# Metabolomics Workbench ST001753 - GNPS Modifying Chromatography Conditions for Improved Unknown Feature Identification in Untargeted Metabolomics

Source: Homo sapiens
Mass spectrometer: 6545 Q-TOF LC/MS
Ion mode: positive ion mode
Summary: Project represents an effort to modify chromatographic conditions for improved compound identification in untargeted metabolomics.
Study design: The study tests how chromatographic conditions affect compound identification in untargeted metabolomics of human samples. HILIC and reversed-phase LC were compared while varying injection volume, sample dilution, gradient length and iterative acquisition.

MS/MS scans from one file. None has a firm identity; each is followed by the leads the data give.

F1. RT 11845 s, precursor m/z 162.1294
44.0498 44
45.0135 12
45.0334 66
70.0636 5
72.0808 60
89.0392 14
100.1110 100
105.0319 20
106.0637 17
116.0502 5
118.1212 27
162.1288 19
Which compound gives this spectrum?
By mass alone: 100.1110 C6H14N+, 89.0392 C7H5+, 72.0808 C4H10N+, 44.0498 C2H6N+.

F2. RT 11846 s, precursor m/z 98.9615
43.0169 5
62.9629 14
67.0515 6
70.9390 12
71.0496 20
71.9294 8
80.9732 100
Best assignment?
Reads as inorganic or metal-containing ion.

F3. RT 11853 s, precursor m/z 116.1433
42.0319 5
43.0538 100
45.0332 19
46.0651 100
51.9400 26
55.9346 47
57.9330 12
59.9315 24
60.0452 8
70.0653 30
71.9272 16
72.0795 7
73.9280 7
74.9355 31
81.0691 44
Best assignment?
C7H18N+; most likely C7H17N as [M+H]+. No structure assigned. Some main peaks are unassigned, so the spectrum may be mixed.

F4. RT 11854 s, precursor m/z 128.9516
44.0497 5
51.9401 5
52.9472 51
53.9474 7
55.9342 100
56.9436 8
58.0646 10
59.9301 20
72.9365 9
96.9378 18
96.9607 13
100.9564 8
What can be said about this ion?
Reads as inorganic or metal-containing ion.

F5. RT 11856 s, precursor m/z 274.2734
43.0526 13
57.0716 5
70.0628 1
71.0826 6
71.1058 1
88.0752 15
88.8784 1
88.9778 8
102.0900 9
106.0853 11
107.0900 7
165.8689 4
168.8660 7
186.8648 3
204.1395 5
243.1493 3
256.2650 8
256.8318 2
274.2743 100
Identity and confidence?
Tentatively Lauryldiethanolamine, CCCCCCCCCCCCN(CCO)CCO or a related isomer (C16H35NO2, [M+H]+).

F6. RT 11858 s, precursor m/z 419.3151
43.0549 24 C3H7+
57.0703 100 C4H9+
71.0853 80 C5H11+
85.1003 36 C6H13+
149.0215 67
156.1375 12
165.0906 5 C10H13O2+
223.0554 7
238.0789 7
239.0718 6
280.8174 11
330.0978 6
355.0625 18
368.7993 12
369.7986 12
373.1762 8
379.2745 7
Which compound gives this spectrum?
Ion formula probably C26H43O4+. The call may need more than this one scan.

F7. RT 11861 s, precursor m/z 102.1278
41.0388 5 C3H5+ (loss of C3H11N)
44.0496 9 C2H6N+ (loss of C4H10)
46.0651 59 C2H8N+ (loss of C4H8)
57.0701 5 C4H9+ (loss of C2H7N)
58.0650 100 C3H8N+ (loss of C3H8)
72.0810 15 C4H10N+ (loss of C2H6)
74.0960 36 C4H12N+ (loss of C2H4)
102.1269 52 precursor
Which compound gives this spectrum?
Likely Triethylamine, CCN(CC)CC (C6H15N, [M+H]+). Class: Organonitrogen compounds.
Structure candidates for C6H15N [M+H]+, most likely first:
  Triethylamine, CCN(CC)CC (0.80)
  none of these (0.20)

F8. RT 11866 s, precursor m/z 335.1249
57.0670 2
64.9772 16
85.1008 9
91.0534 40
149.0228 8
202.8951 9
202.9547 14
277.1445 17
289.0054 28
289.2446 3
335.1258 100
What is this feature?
Tentatively Benzyl butyl phthalate, CCCCOC(=O)c1ccccc1C(=O)OCc1ccccc1 or a related isomer (C19H20O4, [M+Na]+).

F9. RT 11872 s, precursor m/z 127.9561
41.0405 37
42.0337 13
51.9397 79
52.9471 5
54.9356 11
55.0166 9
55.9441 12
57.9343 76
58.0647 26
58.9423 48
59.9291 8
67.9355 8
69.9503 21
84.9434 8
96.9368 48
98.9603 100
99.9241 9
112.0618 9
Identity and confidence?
Reads as inorganic or metal-containing ion.

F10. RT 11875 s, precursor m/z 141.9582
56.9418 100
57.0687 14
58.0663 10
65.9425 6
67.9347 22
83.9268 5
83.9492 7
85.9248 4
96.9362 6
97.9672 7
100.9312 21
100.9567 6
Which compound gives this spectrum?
Reads as inorganic or metal-containing ion.

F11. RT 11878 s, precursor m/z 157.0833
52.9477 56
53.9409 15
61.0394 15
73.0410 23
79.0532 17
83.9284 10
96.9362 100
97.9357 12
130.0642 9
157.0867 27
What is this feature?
Reads as inorganic or metal-containing ion.

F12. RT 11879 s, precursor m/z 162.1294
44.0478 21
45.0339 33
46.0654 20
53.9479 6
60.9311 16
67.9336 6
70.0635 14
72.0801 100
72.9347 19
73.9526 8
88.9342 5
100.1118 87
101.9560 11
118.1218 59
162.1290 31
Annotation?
By mass alone: 100.1118 C6H14N+, 72.0801 C4H10N+, 46.0654 C2H8N+.

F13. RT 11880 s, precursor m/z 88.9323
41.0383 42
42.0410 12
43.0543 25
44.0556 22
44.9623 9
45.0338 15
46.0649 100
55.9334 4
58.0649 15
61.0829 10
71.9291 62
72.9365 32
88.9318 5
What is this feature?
Reads as iron adduct ion (FeHO2+).

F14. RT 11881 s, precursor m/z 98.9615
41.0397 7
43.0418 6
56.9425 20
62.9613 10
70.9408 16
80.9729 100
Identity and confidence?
Reads as inorganic or metal-containing ion.

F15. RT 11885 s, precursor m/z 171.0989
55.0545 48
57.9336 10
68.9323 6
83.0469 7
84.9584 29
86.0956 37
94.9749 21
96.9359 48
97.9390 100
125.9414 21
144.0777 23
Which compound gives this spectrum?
No annotation.

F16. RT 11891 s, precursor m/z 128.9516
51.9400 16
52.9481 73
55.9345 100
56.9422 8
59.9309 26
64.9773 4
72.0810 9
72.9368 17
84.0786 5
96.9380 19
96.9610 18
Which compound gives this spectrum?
Reads as inorganic or metal-containing ion.
